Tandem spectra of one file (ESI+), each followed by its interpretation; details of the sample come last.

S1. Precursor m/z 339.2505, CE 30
67.0541|1% = C5H7+
81.0698|1% = C6H9+
95.0857|1% = C7H11+
275.2007|1%
293.2109|1%
321.2419|1%
339.2506|100% = C18H36NaO4+ (precursor)
Call: Tentatively 9,10-Dihydroxystearic acid, CCCCCCCCC(O)C(O)CCCCCCCC(=O)O or a related isomer (C18H36O4, [M+Na]+). (p = 0.52). RT 4.4 min.
Chance of each structure for C18H36O4 [M+Na]+: 9,10-Dihydroxystearic acid, CCCCCCCCC(O)C(O)CCCCCCCC(=O)O: 24%; 9,18-dihydroxyoctadecanoic acid, O=C(O)CCCCCCCC(O)CCCCCCCCCO: 6%; 10,18-dihydroxyoctadecanoic acid, O=C(O)CCCCCCCCC(O)CCCCCCCCO: 4%; 12,18-dihydroxyoctadecanoate, O=C(O)CCCCCCCCCCC(O)CCCCCCO: 3%; other: 63%

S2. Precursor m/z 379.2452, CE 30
67.0542|1% = C5H7+
69.0699|1% = C5H9+
74.0600|1%
81.0700|2% = C6H9+
85.0760|1%
93.0698|1% = C7H9+
95.0855|1% = C7H11+
102.0550|1%
105.0697|4% = C8H9+
107.0855|1% = C8H11+
109.1011|1% = C8H13+
110.0338|1%
119.0855|1% = C9H11+
120.0657|4%
121.1013|1% = C9H13+
133.1015|1% = C10H13+
135.1163|1% = C10H15+
147.1170|1% = C11H15+
159.1167|1% = C12H15+
161.1324|1% = C12H17+
175.1482|1% = C13H19+
193.1206|2% = C10H18NaO2+
197.1172|1% = C11H17O3+
208.1442|1%
223.1315|1%
237.1462|1% = C12H22NaO3+
259.2057|1% = C18H27O+
279.1565|1% = C14H24NaO4+
292.2006|3%
319.2241|4% = C18H32NaO3+ (C2H4O2 lost)
320.2615|1%
333.2038|3% = C18H30NaO4+ (C2H6O lost)
347.2576|1%
361.2343|6% = C20H34NaO4+ (H2O lost)
362.2366|1%
379.2455|100% = C20H36NaO5+ (precursor)
Call: Best ion formula, uncertain: C20H36NaO5+. This scan alone may not settle the call. (p = 0.90). RT 4.4 min.

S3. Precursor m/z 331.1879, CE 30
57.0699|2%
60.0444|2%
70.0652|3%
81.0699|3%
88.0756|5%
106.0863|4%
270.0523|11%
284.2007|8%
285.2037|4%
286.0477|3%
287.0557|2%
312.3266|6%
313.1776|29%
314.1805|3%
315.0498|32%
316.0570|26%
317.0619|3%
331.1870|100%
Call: Ion formula C18H28NaO4+; adduct and structure open. This scan alone may not settle the call. The spectrum may be mixed. RT 4.4 min.

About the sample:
Species: Medicago sativa (alfalfa silage)
Mass spectrometer: Thermo Orbitrap Exploris 120
Method: positive mode
Material: alfalfa silage
Treatment: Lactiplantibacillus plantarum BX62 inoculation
Sample metadata: factor: BX62 inoculation; sample source: BX62 Silage; chromatography: Reversed phase; Phenomenex Kinetex HILIC (50 x 2.1 mm, 2.6 μm)
Project: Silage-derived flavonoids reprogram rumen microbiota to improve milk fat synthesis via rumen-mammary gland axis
